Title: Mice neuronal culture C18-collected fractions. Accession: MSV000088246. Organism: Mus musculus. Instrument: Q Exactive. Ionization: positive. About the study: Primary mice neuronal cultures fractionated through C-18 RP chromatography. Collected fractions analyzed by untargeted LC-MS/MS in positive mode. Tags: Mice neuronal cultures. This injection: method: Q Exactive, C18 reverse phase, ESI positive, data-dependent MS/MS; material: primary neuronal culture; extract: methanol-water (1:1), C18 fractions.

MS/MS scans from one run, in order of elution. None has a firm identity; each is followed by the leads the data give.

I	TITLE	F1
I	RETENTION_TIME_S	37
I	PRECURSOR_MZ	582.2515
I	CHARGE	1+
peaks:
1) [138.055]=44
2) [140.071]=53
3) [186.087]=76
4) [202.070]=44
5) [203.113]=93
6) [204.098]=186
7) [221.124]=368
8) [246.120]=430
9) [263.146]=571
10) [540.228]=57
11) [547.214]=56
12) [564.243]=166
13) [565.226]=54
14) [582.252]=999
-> Neutral losses: H2O to 564.243. By mass alone: 140.071 C7H10NO2+, 138.055 C7H8NO2+. No confident formula. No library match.

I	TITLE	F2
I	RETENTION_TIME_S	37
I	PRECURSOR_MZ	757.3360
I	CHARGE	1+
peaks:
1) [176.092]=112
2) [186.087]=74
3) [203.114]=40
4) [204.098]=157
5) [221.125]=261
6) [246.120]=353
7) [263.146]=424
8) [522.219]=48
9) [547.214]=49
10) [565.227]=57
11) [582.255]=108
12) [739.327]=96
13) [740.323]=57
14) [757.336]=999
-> Neutral losses: H2O to 739.327. No confident formula. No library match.

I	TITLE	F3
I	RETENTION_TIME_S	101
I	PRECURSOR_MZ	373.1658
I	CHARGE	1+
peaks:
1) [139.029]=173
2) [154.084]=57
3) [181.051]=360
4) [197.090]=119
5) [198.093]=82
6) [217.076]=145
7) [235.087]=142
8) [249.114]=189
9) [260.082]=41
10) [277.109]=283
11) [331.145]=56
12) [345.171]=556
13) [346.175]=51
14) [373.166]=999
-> Ion formula probably C22H21N4O2+.
Annotated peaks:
  373.166 C22H21N4O2+ (precursor)
  345.171 C21H21N4O+
  331.145 C21H19N2O2+
  277.109 C16H13N4O+
  260.082 C16H10N3O+
  249.114 C15H13N4+
  235.087 C15H11N2O+
  217.076 C15H9N2+
  154.084 C6H10N4O+•

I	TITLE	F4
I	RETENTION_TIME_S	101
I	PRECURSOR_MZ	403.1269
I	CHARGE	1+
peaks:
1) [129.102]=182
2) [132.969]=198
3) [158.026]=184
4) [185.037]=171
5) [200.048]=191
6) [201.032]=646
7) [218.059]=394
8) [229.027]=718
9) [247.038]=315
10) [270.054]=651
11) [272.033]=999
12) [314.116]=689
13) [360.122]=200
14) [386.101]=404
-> Neutral losses: NH3 to 386.101, HNCO to 360.122, C8H13NO5 to 200.048. By mass alone: 129.102 C6H13N2O+. Candidate ion formulas, none certain: C15H23N4O7S+ (92% of fragment height). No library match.

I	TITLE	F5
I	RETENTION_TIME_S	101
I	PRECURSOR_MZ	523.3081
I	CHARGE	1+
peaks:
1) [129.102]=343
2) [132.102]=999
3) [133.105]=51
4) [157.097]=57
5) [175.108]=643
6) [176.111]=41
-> By mass alone: 157.097 C7H13N2O2+, 132.102 C6H14NO2+, 129.102 C6H13N2O+. No confident formula. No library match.
